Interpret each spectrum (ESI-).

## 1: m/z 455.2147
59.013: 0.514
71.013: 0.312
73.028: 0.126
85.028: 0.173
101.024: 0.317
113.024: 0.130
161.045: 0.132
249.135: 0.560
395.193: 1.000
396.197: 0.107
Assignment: Precursor loses C2H4O2 to 395.193. Tentative formulas, best first: C20H31N4O8- (83% of fragment height). CE 27.5.

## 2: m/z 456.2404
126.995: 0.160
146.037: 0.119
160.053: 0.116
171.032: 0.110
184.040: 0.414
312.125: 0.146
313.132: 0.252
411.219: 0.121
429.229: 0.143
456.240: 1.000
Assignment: Precursor loses HCN to 429.229, CH3NO to 411.219. CE 27.5.

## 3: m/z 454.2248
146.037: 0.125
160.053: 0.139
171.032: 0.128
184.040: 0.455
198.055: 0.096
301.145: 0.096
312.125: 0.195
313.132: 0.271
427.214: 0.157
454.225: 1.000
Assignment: Precursor loses HCN to 427.214. CE 27.5.

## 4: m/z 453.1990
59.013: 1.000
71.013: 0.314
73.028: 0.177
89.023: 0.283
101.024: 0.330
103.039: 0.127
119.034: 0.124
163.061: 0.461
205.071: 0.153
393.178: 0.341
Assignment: Precursor loses C2H4O2 to 393.178. Tentative formulas, best first: C20H29N4O8- (100% of fragment height). CE 27.5.

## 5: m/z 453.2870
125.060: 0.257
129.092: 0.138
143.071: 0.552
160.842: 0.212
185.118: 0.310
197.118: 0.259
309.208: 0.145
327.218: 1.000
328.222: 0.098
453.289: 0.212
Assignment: Tentative composition C25H41O7-. (p = 0.70). CE 27.5.
Fragment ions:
  129.092 C7H13O2-
  143.071 C7H11O3-
  185.118 C10H17O3-
  197.118 C11H17O3-
  309.208 C18H29O4-
  327.218 C18H31O5-
  453.289 C25H41O7- precursor

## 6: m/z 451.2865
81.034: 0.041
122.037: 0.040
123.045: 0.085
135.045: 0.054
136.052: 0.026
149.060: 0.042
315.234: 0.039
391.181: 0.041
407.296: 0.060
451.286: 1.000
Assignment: Small ions: 122.037 C5H4N3O-. Tentative formulas, best first: C22H39N6O2S- (90% of fragment height). CE 27.5.

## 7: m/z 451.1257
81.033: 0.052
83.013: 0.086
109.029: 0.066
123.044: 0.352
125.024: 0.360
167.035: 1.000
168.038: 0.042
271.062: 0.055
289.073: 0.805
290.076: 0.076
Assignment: Precursor loses C6H10O5 to 289.073. Tentative formulas, best first: C22H19N4O7- (90% of fragment height). CE 27.5.

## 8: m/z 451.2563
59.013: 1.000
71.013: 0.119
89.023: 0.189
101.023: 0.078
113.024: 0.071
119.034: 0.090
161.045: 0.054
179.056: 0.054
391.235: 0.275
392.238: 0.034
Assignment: Precursor loses C2H4O2 to 391.235. Tentative formulas, best first: C22H35N4O6- (87% of fragment height). CE 27.5.

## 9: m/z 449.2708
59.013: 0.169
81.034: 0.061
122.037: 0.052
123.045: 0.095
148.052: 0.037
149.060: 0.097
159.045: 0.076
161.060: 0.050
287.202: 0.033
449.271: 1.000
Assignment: Small ions: 122.037 C5H4N3O-. Tentative formulas, best first: C22H37N6O2S- (97% of fragment height). CE 27.5.

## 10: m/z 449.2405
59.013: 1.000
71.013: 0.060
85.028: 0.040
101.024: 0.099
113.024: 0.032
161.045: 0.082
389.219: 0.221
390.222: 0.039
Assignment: Precursor loses C2H4O2 to 389.219. Tentative formulas, best first: C22H33N4O6- (91% of fragment height). CE 27.5.

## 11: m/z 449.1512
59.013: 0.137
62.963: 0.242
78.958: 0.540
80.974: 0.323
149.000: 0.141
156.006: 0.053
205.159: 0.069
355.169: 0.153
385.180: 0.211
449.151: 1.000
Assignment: Ion C19H31O8P2-, likely [M-H]- of C19H32O8P2; structure open. CE 27.5.

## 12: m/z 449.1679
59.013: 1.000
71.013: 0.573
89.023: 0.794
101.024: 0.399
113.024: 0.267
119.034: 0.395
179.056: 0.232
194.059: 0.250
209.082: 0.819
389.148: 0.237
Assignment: Precursor loses C2H4O2 to 389.148. Tentative formulas, best first: C20H25N4O8- (98% of fragment height). CE 27.5.

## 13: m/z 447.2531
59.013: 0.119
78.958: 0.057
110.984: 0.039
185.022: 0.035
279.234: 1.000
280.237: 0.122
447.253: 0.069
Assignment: Tentatively CCCCCC=CCC=CCCCCCCCC(=O)OCC(O)COP(=O)(O)OC or a related isomer (C22H41O7P, [M-H]-). (p = 0.52). CE 27.5.
Fragment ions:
  279.234 C18H31O2-
  447.253 C22H40O7P- precursor
Chance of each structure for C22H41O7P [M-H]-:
  CCCCCC=CCC=CCCCCCCCC(=O)OCC(O)COP(=O)(O)OC 41%
  CCCCCC=CCC=CCCCCCCCC(=O)OC(CO)COP(=O)(O)OC (in silico) 5%
  other 54%

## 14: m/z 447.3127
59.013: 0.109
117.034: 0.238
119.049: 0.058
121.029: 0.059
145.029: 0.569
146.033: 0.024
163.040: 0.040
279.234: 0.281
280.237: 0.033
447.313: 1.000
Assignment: Tentative composition C27H43O5-. (p = 0.59). CE 27.5.
Fragment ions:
  145.029 C9H5O2-
  163.040 C9H7O3-
  279.234 C18H31O2-
  447.313 C27H43O5- precursor

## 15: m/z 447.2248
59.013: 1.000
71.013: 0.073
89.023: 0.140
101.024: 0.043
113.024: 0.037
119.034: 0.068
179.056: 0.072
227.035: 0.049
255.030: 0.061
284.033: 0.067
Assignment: Tentative formulas, best first: C22H31N4O6- (75% of fragment height). CE 27.5.

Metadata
Study organism: Macadamia ternifolia
Mass spectrometer: Q Exactive
Study: Reference metabolome of Macadamia ternifolia, several tissues, redundant spectra removed
